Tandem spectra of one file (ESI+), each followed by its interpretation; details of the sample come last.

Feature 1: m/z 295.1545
(105.070, 23) <C8H9+>; (107.086, 27) <C8H11+>;
(119.086, 44) <C9H11+>; (123.081, 22) <C8H11O+>;
(133.101, 39) <C10H13+>; (135.081, 21) <C9H11O+>;
(147.080, 40) <C10H11O+>; (147.117, 29) <C11H15+>;
(157.101, 36) <C12H13+>; (161.060, 27) <C10H9O2+>;
(161.096, 47) <C11H13O+>; (171.117, 27) <C13H15+>;
(175.076, 67) <C11H11O2+>; (175.112, 61) <C12H15O+>;
(185.096, 22) <C13H13O+>; (189.091, 50) <C12H13O2+>;
(189.128, 40) <C13H17O+>; (193.086, 31) <C11H13O3+>;
(199.112, 22) <C14H15O+>; (203.070, 62);
(203.106, 71) <C13H15O2+>; (207.102, 28) <C12H15O3+>;
(217.088, 28) <C13H13O3+>; (217.123, 89) <C14H17O2+>;
(221.081, 29) <C12H13O4+>; (221.117, 36) <C13H17O3+>;
(231.101, 34) <C14H15O3+>; (235.061, 41);
(235.097, 73) <C13H15O4+>; (235.133, 85) <C14H19O3+>;
(245.117, 48) <C15H17O3+>; (263.057, 25);
(263.092, 47); (263.129, 100) <C15H19O4+>;
(277.144, 37) <C16H21O4+>; (295.154, 65) <C16H23O5+ precursor>
What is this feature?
Likely formula C16H22O5 ([M+H]+, ion C16H23O5+). Estimated probability 0.72. Eluted at 4.6 min.

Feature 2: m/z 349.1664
(81.071, 23) <C6H9+>; (95.086, 22) <C7H11+>;
(107.086, 23) <C8H11+>; (119.086, 23) <C9H11+>;
(136.075, 24); (157.101, 29) <C12H13+>;
(173.096, 24) <C12H13O+>; (183.117, 22) <C14H15+>;
(187.112, 29) <C13H15O+>; (188.034, 38);
(201.092, 22) <C13H13O2+>; (201.127, 24) <C14H17O+>;
(211.112, 24) <C15H15O+>; (215.108, 27) <C14H15O2+>;
(225.128, 29) <C16H17O+>; (229.086, 35) <C14H13O3+>;
(229.122, 38); (243.101, 27) <C15H15O3+>;
(243.138, 31) <C16H19O2+>; (253.123, 24) <C17H17O2+>;
(257.045, 24); (257.080, 35);
(257.116, 31); (271.133, 44) <C17H19O3+>;
(271.169, 24) <C18H23O2+>; (275.129, 22) <C16H19O4+>;
(285.186, 24); (289.071, 23);
(289.107, 39) <C16H17O5+>; (289.144, 42) <C17H21O4+>;
(299.128, 23) <C18H19O4+>; (313.181, 26);
(317.139, 44) <C18H21O5+>; (331.154, 34) <C19H23O5+>;
(331.191, 48); (349.163, 100) <C19H25O6+ precursor>
Identity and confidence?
Composition C19H25O6+; not identified further. Estimated probability 1.00. Eluted at 4.6 min.

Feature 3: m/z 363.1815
(107.086, 27) <C8H11+>; (109.065, 26) <C7H9O+>;
(119.086, 22) <C9H11+>; (133.102, 22) <C10H13+>;
(135.080, 21) <C9H11O+>; (145.101, 25) <C11H13+>;
(161.096, 21) <C11H13O+>; (171.117, 21) <C13H15+>;
(173.096, 22) <C12H13O+>; (187.111, 23) <C13H15O+>;
(197.133, 23) <C15H17+>; (199.112, 23) <C14H15O+>;
(211.112, 27) <C15H15O+>; (215.107, 22) <C14H15O2+>;
(225.092, 24); (225.128, 28) <C16H17O+>;
(229.123, 25) <C15H17O2+>; (239.143, 21) <C17H19O+>;
(243.102, 31) <C15H15O3+>; (243.139, 30) <C16H19O2+>;
(253.124, 24) <C17H17O2+>; (257.116, 26);
(257.153, 23) <C17H21O2+>; (271.062, 27);
(271.096, 25); (271.134, 35) <C17H19O3+>;
(285.113, 24) <C17H17O4+>; (285.149, 35) <C18H21O3+>;
(299.165, 20) <C19H23O3+>; (303.124, 20) <C17H19O5+>;
(303.160, 34) <C18H23O4+>; (313.144, 28) <C19H21O4+>;
(331.118, 21); (331.155, 41) <C19H23O5+>;
(345.170, 32) <C20H25O5+>; (363.180, 100) <C20H27O6+ precursor>
Identity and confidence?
Likely formula C20H26O6 ([M+H]+, ion C20H27O6+). Estimated probability 0.87. Eluted at 4.6 min.

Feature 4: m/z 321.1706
(119.086, 31) <C9H11+>; (121.101, 26) <C9H13+>;
(133.101, 33) <C10H13+>; (143.086, 25) <C11H11+>;
(145.101, 29) <C11H13+>; (147.081, 26) <C10H11O+>;
(157.101, 33) <C12H13+>; (161.097, 26) <C11H13O+>;
(171.117, 31) <C13H15+>; (175.075, 35) <C11H11O2+>;
(175.112, 33) <C12H15O+>; (185.096, 42) <C13H13O+>;
(185.132, 27) <C14H17+>; (189.091, 49) <C12H13O2+>;
(203.070, 39) <C12H11O3+>; (203.107, 69) <C13H15O2+>;
(213.091, 45); (217.087, 35) <C13H13O3+>;
(217.122, 43) <C14H17O2+>; (227.142, 34) <C16H19O+>;
(231.066, 54); (231.102, 100) <C14H15O3+>;
(231.137, 36); (245.118, 53) <C15H17O3+>;
(245.154, 50) <C16H21O2+>; (249.112, 32) <C14H17O4+>;
(259.097, 29) <C15H15O4+>; (263.092, 34) <C14H15O5+>;
(263.128, 76) <C15H19O4+>; (263.164, 25) <C16H23O3+>;
(273.112, 33) <C16H17O4+>; (273.147, 44);
(291.087, 32); (291.123, 66) <C16H19O5+>;
(291.159, 47) <C17H23O4+>; (305.175, 45)
Identity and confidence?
Best ion formula, uncertain: C18H25O5+. Estimated probability 0.82. Eluted at 4.6 min.

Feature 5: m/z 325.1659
(83.050, 14) <C5H7O+>; (97.065, 17) <C6H9O+>;
(107.086, 11) <C8H11+>; (109.065, 10) <C7H9O+>;
(119.086, 9) <C9H11+>; (125.060, 9) <C7H9O2+>;
(133.102, 7) <C10H13+>; (137.060, 21) <C8H9O2+>;
(145.101, 12) <C11H13+>; (149.096, 10) <C10H13O+>;
(159.080, 8) <C11H11O+>; (159.117, 15) <C12H15+>;
(163.075, 9) <C10H11O2+>; (163.112, 7) <C11H15O+>;
(173.096, 21) <C12H13O+>; (177.091, 11) <C11H13O2+>;
(187.112, 30) <C13H15O+>; (191.071, 8) <C11H11O3+>;
(191.107, 18) <C12H15O2+>; (201.091, 9);
(205.086, 11) <C12H13O3+>; (205.123, 55) <C13H17O2+>;
(215.107, 33) <C14H15O2+>; (219.102, 12) <C13H15O3+>;
(219.137, 8); (229.122, 8);
(233.082, 15); (233.117, 100) <C14H17O3+>;
(247.096, 8) <C14H15O4+>; (247.133, 20) <C15H19O3+>;
(251.128, 10) <C14H19O4+>; (261.112, 17) <C15H17O4+>;
(265.143, 80) <C15H21O4+>; (275.128, 17) <C16H19O4+>;
(293.138, 30) <C16H21O5+>; (325.165, 46) <C17H25O6+ precursor>
Best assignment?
Likely formula C17H24O6 ([M+H]+, ion C17H25O6+). Estimated probability 0.87. Eluted at 4.7 min.

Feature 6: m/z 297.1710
(105.070, 34) <C8H9+>; (107.086, 37) <C8H11+>;
(109.065, 36) <C7H9O+>; (119.086, 42) <C9H11+>;
(121.101, 33) <C9H13+>; (131.086, 42) <C10H11+>;
(133.102, 41) <C10H13+>; (135.081, 38) <C9H11O+>;
(145.101, 40) <C11H13+>; (149.096, 43) <C10H13O+>;
(159.081, 44) <C11H11O+>; (159.117, 62) <C12H15+>;
(161.096, 40) <C11H13O+>; (163.076, 55) <C10H11O2+>;
(163.112, 37) <C11H15O+>; (173.096, 32);
(173.133, 30) <C13H17+>; (177.091, 88) <C11H13O2+>;
(177.127, 34) <C12H17O+>; (187.112, 56) <C13H15O+>;
(191.070, 36); (191.107, 62) <C12H15O2+>;
(193.123, 97) <C12H17O2+>; (201.128, 51) <C14H17O+>;
(205.086, 90); (205.122, 70) <C13H17O2+>;
(219.103, 57) <C13H15O3+>; (219.138, 100) <C14H19O2+>;
(233.081, 35); (237.112, 90) <C13H17O4+>;
(237.148, 50) <C14H21O3+>; (247.133, 77) <C15H19O3+>;
(261.148, 38); (265.108, 64);
(265.144, 95) <C15H21O4+>; (279.159, 62) <C16H23O4+>
What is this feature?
Likely formula C16H24O5 ([M+H]+, ion C16H25O5+). Estimated probability 0.75. Eluted at 4.7 min.

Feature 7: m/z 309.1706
(107.086, 35) <C8H11+>; (119.086, 32) <C9H11+>;
(133.101, 39) <C10H13+>; (135.081, 35) <C9H11O+>;
(145.101, 32) <C11H13+>; (147.081, 39) <C10H11O+>;
(147.117, 33) <C11H15+>; (157.101, 41) <C12H13+>;
(159.117, 33) <C12H15+>; (161.096, 54) <C11H13O+>;
(163.076, 32) <C10H11O2+>; (171.117, 47) <C13H15+>;
(175.075, 64) <C11H11O2+>; (175.112, 58) <C12H15O+>;
(189.091, 75) <C12H13O2+>; (189.128, 52) <C13H17O+>;
(199.112, 37) <C14H15O+>; (203.107, 58) <C13H15O2+>;
(213.128, 35) <C15H17O+>; (217.051, 42);
(217.086, 100); (217.122, 66);
(231.029, 32); (231.102, 98) <C14H15O3+>;
(231.138, 88) <C15H19O2+>; (235.096, 45) <C13H15O4+>;
(245.081, 42); (249.075, 36);
(249.112, 66) <C14H17O4+>; (249.148, 58) <C15H21O3+>;
(259.133, 71) <C16H19O3+>; (277.108, 47);
(277.144, 93) <C16H21O4+>; (291.123, 37);
(291.159, 50) <C17H23O4+>; (309.170, 58) <C17H25O5+ precursor>
Identity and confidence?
Composition C17H25O5+; not identified further. Estimated probability 1.00. Eluted at 4.7 min.

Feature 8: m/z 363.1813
(93.070, 26) <C7H9+>; (95.086, 21) <C7H11+>;
(105.071, 23) <C8H9+>; (107.086, 22) <C8H11+>;
(109.065, 22) <C7H9O+>; (119.086, 26) <C9H11+>;
(135.081, 23) <C9H11O+>; (143.086, 20) <C11H11+>;
(173.097, 20) <C12H13O+>; (187.111, 26) <C13H15O+>;
(189.091, 20) <C12H13O2+>; (197.097, 20) <C14H13O+>;
(197.133, 20) <C15H17+>; (211.112, 23) <C15H15O+>;
(225.128, 22) <C16H17O+>; (229.123, 31) <C15H17O2+>;
(243.099, 23); (243.137, 32);
(253.123, 26) <C17H17O2+>; (257.154, 24) <C17H21O2+>;
(267.139, 25) <C18H19O2+>; (271.098, 28);
(271.134, 44) <C17H19O3+>; (285.112, 21) <C17H17O4+>;
(285.149, 41) <C18H21O3+>; (289.144, 21) <C17H21O4+>;
(299.128, 26) <C18H19O4+>; (303.125, 35) <C17H19O5+>;
(303.159, 30) <C18H23O4+>; (313.143, 31) <C19H21O4+>;
(313.180, 20); (331.118, 37);
(331.161, 38); (345.170, 39) <C20H25O5+>;
(345.207, 25); (363.179, 100) <C20H27O6+ precursor>
What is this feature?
Likely formula C20H26O6 ([M+H]+, ion C20H27O6+). This scan alone may not settle the call. Estimated probability 0.77. Eluted at 4.7 min.

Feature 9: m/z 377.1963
(93.071, 30) <C7H9+>; (95.086, 28) <C7H11+>;
(107.086, 33) <C8H11+>; (119.086, 31) <C9H11+>;
(121.102, 30) <C9H13+>; (133.102, 28) <C10H13+>;
(135.081, 26) <C9H11O+>; (145.101, 31) <C11H13+>;
(159.117, 26) <C12H15+>; (171.117, 28) <C13H15+>;
(173.097, 28) <C12H13O+>; (173.133, 25) <C13H17+>;
(175.076, 25) <C11H11O2+>; (201.128, 29) <C14H17O+>;
(203.107, 29) <C13H15O2+>; (211.112, 35) <C15H15O+>;
(229.123, 28) <C15H17O2+>; (239.107, 29);
(253.123, 26); (257.119, 29) <C16H17O3+>;
(267.139, 26) <C18H19O2+>; (271.135, 35) <C17H19O3+>;
(271.170, 30) <C18H23O2+>; (281.154, 34) <C19H21O2+>;
(285.113, 37); (285.149, 29) <C18H21O3+>;
(299.129, 29) <C18H19O4+>; (299.165, 40) <C19H23O3+>;
(313.181, 28) <C20H25O3+>; (317.140, 37) <C18H21O5+>;
(317.177, 29) <C19H25O4+>; (327.160, 50) <C20H23O4+>;
(345.135, 31); (345.174, 38);
(359.185, 34) <C21H27O5+>; (377.196, 100) <C21H29O6+ precursor>
What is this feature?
Likely formula C21H28O6 ([M+H]+, ion C21H29O6+). Likely class: Prenol lipids. This scan alone may not settle the call. Estimated probability 0.81. Eluted at 4.8 min.

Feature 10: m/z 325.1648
(81.071, 26) <C6H9+>; (93.070, 30) <C7H9+>;
(107.086, 28) <C8H11+>; (109.065, 33) <C7H9O+>;
(119.086, 29) <C9H11+>; (121.101, 32) <C9H13+>;
(131.086, 35) <C10H11+>; (133.102, 31) <C10H13+>;
(135.081, 33) <C9H11O+>; (145.101, 41) <C11H13+>;
(147.081, 27) <C10H11O+>; (149.096, 30) <C10H13O+>;
(159.081, 27) <C11H11O+>; (159.117, 47) <C12H15+>;
(161.096, 26) <C11H13O+>; (163.112, 33) <C11H15O+>;
(173.096, 52) <C12H13O+>; (173.132, 29) <C13H17+>;
(177.091, 28) <C11H13O2+>; (177.128, 25) <C12H17O+>;
(187.112, 71) <C13H15O+>; (191.107, 45) <C12H15O2+>;
(201.091, 32); (205.086, 35) <C12H13O3+>;
(205.122, 71) <C13H17O2+>; (215.107, 89) <C14H15O2+>;
(219.102, 41) <C13H15O3+>; (219.137, 38);
(233.080, 36); (233.117, 100) <C14H17O3+>;
(247.133, 54) <C15H19O3+>; (251.127, 26) <C14H19O4+>;
(261.113, 38) <C15H17O4+>; (265.142, 33);
(275.128, 49) <C16H19O4+>; (293.139, 57) <C16H21O5+>
Identity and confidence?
Likely formula C17H24O6 ([M+H]+, ion C17H25O6+). Estimated probability 0.89. Eluted at 4.8 min.

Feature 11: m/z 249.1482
(81.071, 8) <C6H9+>; (91.055, 7) <C7H7+>;
(105.070, 16) <C8H9+>; (107.086, 12) <C8H11+>;
(119.086, 21) <C9H11+>; (121.101, 9) <C9H13+>;
(123.081, 9) <C8H11O+>; (129.070, 7) <C10H9+>;
(133.065, 8) <C9H9O+>; (133.101, 20) <C10H13+>;
(135.080, 9) <C9H11O+>; (143.086, 18) <C11H11+>;
(145.101, 19) <C11H13+>; (147.080, 17) <C10H11O+>;
(147.117, 16) <C11H15+>; (157.101, 16) <C12H13+>;
(161.096, 32) <C11H13O+>; (161.133, 16) <C12H17+>;
(171.081, 17) <C12H11O+>; (171.117, 20) <C13H15+>;
(173.096, 13) <C12H13O+>; (175.075, 36) <C11H11O2+>;
(175.112, 26) <C12H15O+>; (175.148, 9) <C13H19+>;
(185.133, 9) <C14H17+>; (189.091, 100) <C12H13O2+>;
(189.128, 48) <C13H17O+>; (191.106, 8) <C12H15O2+>;
(199.112, 9) <C14H15O+>; (203.107, 8) <C13H15O2+>;
(203.143, 23) <C14H19O+>; (217.086, 64);
(217.122, 34); (221.117, 22) <C13H17O3+>;
(231.138, 31) <C15H19O2+>; (249.150, 75) <C15H21O3+ precursor>
Annotation?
Likely formula C15H20O3 ([M+H]+, ion C15H21O3+). Estimated probability 0.84. Eluted at 4.9 min.

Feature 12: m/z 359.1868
(81.071, 19) <C6H9+>; (95.086, 20) <C7H11+>;
(105.070, 23) <C8H9+>; (107.086, 30) <C8H11+>;
(119.086, 26) <C9H11+>; (121.102, 18) <C9H13+>;
(133.102, 30) <C10H13+>; (135.081, 23) <C9H11O+>;
(143.086, 18) <C11H11+>; (145.102, 21) <C11H13+>;
(147.081, 18) <C10H11O+>; (147.117, 26) <C11H15+>;
(149.097, 18) <C10H13O+>; (157.101, 19) <C12H13+>;
(159.117, 23) <C12H15+>; (161.096, 20) <C11H13O+>;
(175.076, 18) <C11H11O2+>; (175.112, 24) <C12H15O+>;
(175.149, 17) <C13H19+>; (189.091, 22) <C12H13O2+>;
(201.164, 34) <C15H21+>; (219.175, 39) <C15H23O+>;
(239.107, 18) <C16H15O2+>; (239.143, 20) <C17H19O+>;
(253.123, 25) <C17H17O2+>; (267.102, 16);
(281.154, 25) <C19H21O2+>; (285.149, 17) <C18H21O3+>;
(299.129, 27) <C18H19O4+>; (299.159, 27);
(323.166, 19) <C21H23O3+>; (327.123, 18);
(327.159, 36) <C20H23O4+>; (341.175, 26) <C21H25O4+>;
(341.212, 20); (359.185, 100) <C21H27O5+ precursor>
Best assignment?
Composition C21H27O5+; not identified further. This scan alone may not settle the call. Estimated probability 0.95. Eluted at 4.9 min.

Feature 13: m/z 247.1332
(105.070, 3); (107.086, 2);
(119.086, 4); (124.087, 100);
(131.086, 5) <C10H11+>; (143.086, 3);
(145.065, 3); (145.102, 5) <C11H13+>;
(148.087, 4); (155.086, 2);
(159.081, 6) <C11H11O+>; (159.117, 5) <C12H15+>;
(165.114, 2); (168.094, 3);
(169.101, 46) <C13H13+>; (171.081, 9) <C12H11O+>;
(173.060, 4); (173.096, 7) <C12H13O+>;
(173.133, 4); (183.117, 19) <C14H15+>;
(187.076, 8) <C12H11O2+>; (187.112, 18) <C13H15O+>;
(187.148, 3); (189.091, 3);
(193.102, 3); (196.088, 2);
(201.128, 5) <C14H17O+>; (205.122, 3);
(211.112, 74) <C15H15O+>; (215.072, 3);
(215.107, 5) <C14H15O2+>; (229.090, 2);
(229.123, 25) <C15H17O2+>; (247.133, 69) <C15H19O3+ precursor>
What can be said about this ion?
Composition C15H19O3+; not identified further. Estimated probability 1.00. Eluted at 4.9 min.

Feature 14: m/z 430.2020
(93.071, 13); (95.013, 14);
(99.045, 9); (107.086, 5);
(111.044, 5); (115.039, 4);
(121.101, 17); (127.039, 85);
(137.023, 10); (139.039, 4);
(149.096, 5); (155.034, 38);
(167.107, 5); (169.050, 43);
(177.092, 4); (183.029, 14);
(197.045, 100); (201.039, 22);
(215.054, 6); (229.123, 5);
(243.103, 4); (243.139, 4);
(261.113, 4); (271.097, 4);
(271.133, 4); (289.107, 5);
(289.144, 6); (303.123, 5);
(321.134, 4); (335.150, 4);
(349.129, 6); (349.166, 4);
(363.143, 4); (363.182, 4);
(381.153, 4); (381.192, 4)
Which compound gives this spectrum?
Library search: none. No formula scored well. Fragments with one fitting formula: 121.101 C9H13+, 107.086 C8H11+, 99.045 C5H7O2+, 95.013 C5H3O2+, 93.071 C7H9+. Eluted at 4.9 min.

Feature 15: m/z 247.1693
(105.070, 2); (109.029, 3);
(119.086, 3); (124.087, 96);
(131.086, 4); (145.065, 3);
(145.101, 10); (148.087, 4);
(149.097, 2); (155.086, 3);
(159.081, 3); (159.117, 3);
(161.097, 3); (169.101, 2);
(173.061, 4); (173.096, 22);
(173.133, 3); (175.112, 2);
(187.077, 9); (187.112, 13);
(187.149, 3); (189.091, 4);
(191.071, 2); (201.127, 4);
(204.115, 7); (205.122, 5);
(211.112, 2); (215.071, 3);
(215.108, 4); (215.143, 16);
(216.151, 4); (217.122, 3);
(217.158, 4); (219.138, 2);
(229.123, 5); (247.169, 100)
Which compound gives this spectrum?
Composition C16H23O2+; not identified further. Eluted at 4.9 min.

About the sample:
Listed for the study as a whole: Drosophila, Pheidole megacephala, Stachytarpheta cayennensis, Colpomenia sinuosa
Instrument: Q Exactive
Material: seawater dissolved organic matter
Method: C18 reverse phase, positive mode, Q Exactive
Latitude and longitude as deposited: 21.64 N, 158.06 W
Extract: methanol (100%)
Data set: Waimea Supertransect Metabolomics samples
